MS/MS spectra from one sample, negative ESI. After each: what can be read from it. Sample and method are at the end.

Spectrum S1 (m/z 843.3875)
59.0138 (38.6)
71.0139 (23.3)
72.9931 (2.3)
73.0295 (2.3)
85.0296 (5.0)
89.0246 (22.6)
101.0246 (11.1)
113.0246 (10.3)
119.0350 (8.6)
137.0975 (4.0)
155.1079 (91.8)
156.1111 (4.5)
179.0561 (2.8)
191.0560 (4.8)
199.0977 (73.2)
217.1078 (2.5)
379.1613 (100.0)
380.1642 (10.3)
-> By mass alone: 155.1079 C9H15O2-, 119.0350 C4H7O4-, 113.0246 C5H5O3-, 101.0246 C4H5O3-, 89.0246 C3H5O3-, 71.0139 C3H3O2-, 59.0138 C2H3O2-. Energy setting: 27.5.

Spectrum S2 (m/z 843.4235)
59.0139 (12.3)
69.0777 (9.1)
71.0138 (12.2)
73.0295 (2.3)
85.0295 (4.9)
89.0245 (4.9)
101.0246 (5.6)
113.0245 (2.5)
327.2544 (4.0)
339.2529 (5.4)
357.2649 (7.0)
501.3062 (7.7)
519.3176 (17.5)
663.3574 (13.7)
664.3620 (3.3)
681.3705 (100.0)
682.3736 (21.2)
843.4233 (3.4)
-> Best ion formula, uncertain: C38H67O20-. Energy setting: 27.5.
Assigned peaks: m/z 59.0139 C2H3O2-; m/z 71.0138 C3H3O2-; m/z 85.0295 C4H5O2-; m/z 89.0245 C3H5O3-; m/z 101.0246 C4H5O3-; m/z 327.2544 C19H35O4-; m/z 357.2649 C20H37O5-; m/z 501.3062 C26H45O9-; m/z 519.3176 C26H47O10-; m/z 681.3705 C32H57O15-; m/z 843.4233 precursor

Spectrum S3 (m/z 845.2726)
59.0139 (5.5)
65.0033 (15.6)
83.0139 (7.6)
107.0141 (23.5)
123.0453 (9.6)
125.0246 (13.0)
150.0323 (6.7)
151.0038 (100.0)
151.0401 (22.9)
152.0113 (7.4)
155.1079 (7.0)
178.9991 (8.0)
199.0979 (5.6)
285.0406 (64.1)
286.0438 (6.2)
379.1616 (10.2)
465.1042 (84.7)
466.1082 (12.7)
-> Best ion formula, uncertain: C37H49O22-. Energy setting: 27.5.
Assigned peaks: m/z 59.0139 C2H3O2-; m/z 65.0033 C4HO-; m/z 83.0139 C4H3O2-; m/z 123.0453 C7H7O2-; m/z 125.0246 C6H5O3-; m/z 151.0401 C8H7O3-; m/z 155.1079 C9H15O2-; m/z 199.0979 C10H15O4-; m/z 285.0406 C15H9O6-; m/z 379.1616 C16H27O10-; m/z 465.1042 C21H21O12-

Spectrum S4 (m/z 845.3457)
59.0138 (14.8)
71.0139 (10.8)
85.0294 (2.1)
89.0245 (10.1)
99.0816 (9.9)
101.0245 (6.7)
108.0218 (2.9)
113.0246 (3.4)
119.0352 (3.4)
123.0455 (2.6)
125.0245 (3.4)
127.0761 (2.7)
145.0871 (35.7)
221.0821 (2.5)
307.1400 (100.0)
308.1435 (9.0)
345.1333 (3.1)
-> By mass alone: 145.0871 C7H13O3-, 101.0245 C4H5O3-, 99.0816 C6H11O-, 89.0245 C3H5O3-, 71.0139 C3H3O2-, 59.0138 C2H3O2-. Energy setting: 27.5.

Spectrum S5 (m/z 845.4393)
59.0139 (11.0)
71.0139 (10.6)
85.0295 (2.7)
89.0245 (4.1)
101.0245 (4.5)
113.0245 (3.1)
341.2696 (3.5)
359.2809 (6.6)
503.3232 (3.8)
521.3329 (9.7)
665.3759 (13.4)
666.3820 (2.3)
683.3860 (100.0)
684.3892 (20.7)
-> Precursor loses C6H10O5 to 683.3860, C6H12O6 to 665.3759. By mass alone: 71.0139 C3H3O2-, 59.0139 C2H3O2-. Energy setting: 27.5.

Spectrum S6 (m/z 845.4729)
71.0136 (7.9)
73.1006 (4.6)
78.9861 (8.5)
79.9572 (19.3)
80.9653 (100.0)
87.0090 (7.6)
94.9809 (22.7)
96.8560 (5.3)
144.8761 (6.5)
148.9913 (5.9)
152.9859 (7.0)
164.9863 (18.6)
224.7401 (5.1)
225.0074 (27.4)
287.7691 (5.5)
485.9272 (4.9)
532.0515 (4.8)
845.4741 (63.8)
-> By mass alone: 87.0090 C3H3O3-, 71.0136 C3H3O2-. Energy setting: 27.5.

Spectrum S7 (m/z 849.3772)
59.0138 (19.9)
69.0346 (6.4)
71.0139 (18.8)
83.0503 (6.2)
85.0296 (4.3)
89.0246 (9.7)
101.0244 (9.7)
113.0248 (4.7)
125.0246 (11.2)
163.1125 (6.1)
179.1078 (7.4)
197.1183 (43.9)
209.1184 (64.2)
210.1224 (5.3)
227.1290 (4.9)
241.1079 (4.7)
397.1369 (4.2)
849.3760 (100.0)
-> Best ion formula, uncertain: C39H61O20-. Energy setting: 27.5.
Assigned peaks: m/z 59.0138 C2H3O2-; m/z 69.0346 C4H5O-; m/z 71.0139 C3H3O2-; m/z 83.0503 C5H7O-; m/z 85.0296 C4H5O2-; m/z 89.0246 C3H5O3-; m/z 101.0244 C4H5O3-; m/z 113.0248 C5H5O3-; m/z 125.0246 C6H5O3-; m/z 163.1125 C11H15O-; m/z 179.1078 C11H15O2-; m/z 197.1183 C11H17O3-; m/z 209.1184 C12H17O3-; m/z 227.1290 C12H19O4-; m/z 241.1079 C12H17O5-; m/z 397.1369 C15H25O12-; m/z 849.3760 precursor

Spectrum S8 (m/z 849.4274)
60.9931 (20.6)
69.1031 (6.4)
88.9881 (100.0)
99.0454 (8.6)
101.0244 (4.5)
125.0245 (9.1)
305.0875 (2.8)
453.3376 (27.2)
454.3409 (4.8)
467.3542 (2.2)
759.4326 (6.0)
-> Best ion formula, uncertain: C44H65O16-. Energy setting: 27.5.
Assigned peaks: m/z 60.9931 CHO3-; m/z 88.9881 C2HO4-; m/z 99.0454 C5H7O2-; m/z 101.0244 C4H5O3-; m/z 125.0245 C6H5O3-; m/z 453.3376 C30H45O3-; m/z 759.4326 C42H63O12- loss of C2H2O4

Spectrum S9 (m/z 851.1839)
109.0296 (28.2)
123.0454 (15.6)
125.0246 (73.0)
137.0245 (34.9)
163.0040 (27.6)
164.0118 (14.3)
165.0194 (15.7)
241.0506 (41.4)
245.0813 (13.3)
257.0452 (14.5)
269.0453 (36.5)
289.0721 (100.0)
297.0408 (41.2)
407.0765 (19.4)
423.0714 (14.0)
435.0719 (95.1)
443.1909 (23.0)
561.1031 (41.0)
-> By mass alone: 125.0246 C6H5O3-, 123.0454 C7H7O2-, 109.0296 C6H5O2-. Energy setting: 27.5.

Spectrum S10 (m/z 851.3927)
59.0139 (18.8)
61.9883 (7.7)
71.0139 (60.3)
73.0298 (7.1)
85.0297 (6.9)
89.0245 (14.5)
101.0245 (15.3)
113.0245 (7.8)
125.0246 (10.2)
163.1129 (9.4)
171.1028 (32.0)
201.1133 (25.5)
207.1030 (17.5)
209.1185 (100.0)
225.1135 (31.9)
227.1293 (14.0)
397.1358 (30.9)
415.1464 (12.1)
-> By mass alone: 171.1028 C9H15O3-, 163.1129 C11H15O-, 125.0246 C6H5O3-, 113.0245 C5H5O3-, 101.0245 C4H5O3-, 89.0245 C3H5O3-, 85.0297 C4H5O2-, 73.0298 C3H5O2-, 71.0139 C3H3O2-, 59.0139 C2H3O2-. Energy setting: 27.5.

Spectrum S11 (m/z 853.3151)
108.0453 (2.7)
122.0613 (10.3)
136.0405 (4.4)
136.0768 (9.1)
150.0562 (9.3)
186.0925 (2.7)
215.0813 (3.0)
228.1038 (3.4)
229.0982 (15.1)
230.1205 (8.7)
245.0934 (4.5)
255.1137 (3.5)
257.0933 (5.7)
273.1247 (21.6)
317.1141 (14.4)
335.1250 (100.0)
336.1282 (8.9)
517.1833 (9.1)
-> Best ion formula, uncertain: C41H49N4O16-. Energy setting: 27.5.
Assigned peaks: m/z 122.0613 C7H8NO-; m/z 136.0405 C7H6NO2-; m/z 136.0768 C8H10NO-; m/z 150.0562 C8H8NO2-; m/z 229.0982 C13H13N2O2-; m/z 245.0934 C13H13N2O3-; m/z 257.0933 C14H13N2O3-; m/z 273.1247 C15H17N2O3-; m/z 317.1141 C16H17N2O5-; m/z 335.1250 C16H19N2O6-; m/z 517.1833 C25H29N2O10-

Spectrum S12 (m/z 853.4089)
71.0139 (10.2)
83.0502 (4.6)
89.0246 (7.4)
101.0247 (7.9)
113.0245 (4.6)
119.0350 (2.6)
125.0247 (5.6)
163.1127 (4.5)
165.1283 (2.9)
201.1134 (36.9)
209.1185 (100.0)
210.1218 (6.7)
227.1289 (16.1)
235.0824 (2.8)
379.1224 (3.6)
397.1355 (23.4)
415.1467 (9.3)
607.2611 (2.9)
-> Best ion formula, uncertain: C39H65O20-. Energy setting: 27.5.
Assigned peaks: m/z 71.0139 C3H3O2-; m/z 83.0502 C5H7O-; m/z 89.0246 C3H5O3-; m/z 101.0247 C4H5O3-; m/z 113.0245 C5H5O3-; m/z 125.0247 C6H5O3-; m/z 163.1127 C11H15O-; m/z 201.1134 C10H17O4-; m/z 209.1185 C12H17O3-; m/z 227.1289 C12H19O4-; m/z 397.1355 C15H25O12-; m/z 415.1467 C15H27O13-

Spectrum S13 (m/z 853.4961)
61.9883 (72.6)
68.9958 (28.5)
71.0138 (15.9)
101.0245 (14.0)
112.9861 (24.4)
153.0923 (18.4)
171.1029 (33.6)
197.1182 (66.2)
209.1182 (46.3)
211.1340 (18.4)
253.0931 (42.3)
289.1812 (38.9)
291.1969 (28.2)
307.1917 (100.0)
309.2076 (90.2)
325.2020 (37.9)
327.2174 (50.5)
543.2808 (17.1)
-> Best ion formula, uncertain: C45H73O15-. Energy setting: 27.5.
Assigned peaks: m/z 71.0138 C3H3O2-; m/z 101.0245 C4H5O3-; m/z 153.0923 C9H13O2-; m/z 171.1029 C9H15O3-; m/z 197.1182 C11H17O3-; m/z 209.1182 C12H17O3-; m/z 211.1340 C12H19O3-; m/z 253.0931 C9H17O8-; m/z 289.1812 C18H25O3-; m/z 291.1969 C18H27O3-; m/z 307.1917 C18H27O4-; m/z 309.2076 C18H29O4-; m/z 325.2020 C18H29O5-; m/z 327.2174 C18H31O5-; m/z 543.2808 C27H43O11-

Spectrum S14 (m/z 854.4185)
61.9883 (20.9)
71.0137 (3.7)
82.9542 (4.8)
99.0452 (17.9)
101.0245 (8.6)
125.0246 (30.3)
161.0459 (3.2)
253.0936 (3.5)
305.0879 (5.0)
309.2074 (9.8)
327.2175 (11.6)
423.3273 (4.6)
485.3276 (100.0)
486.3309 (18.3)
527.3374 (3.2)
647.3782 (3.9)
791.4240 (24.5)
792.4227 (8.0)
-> Best ion formula, uncertain: C42H64NO17-. Energy setting: 27.5.
Assigned peaks: m/z 99.0452 C5H7O2-; m/z 101.0245 C4H5O3-; m/z 125.0246 C6H5O3-; m/z 305.0879 C12H17O9-; m/z 309.2074 C18H29O4-; m/z 327.2175 C18H31O5-; m/z 423.3273 C29H43O2-; m/z 485.3276 C30H45O5-

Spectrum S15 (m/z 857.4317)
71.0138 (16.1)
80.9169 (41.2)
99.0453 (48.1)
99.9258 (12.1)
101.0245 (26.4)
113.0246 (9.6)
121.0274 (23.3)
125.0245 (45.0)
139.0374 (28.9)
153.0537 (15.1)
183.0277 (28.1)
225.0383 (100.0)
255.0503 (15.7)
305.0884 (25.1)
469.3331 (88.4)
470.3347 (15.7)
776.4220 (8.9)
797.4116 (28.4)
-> Precursor loses C2H4O2 to 797.4116. By mass alone: 125.0245 C6H5O3-, 113.0246 C5H5O3-, 101.0245 C4H5O3-, 99.0453 C5H7O2-, 71.0138 C3H3O2-. Energy setting: 27.5.

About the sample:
Study organism: Schisandra chinensis
Acquired on: Q Exactive
Project: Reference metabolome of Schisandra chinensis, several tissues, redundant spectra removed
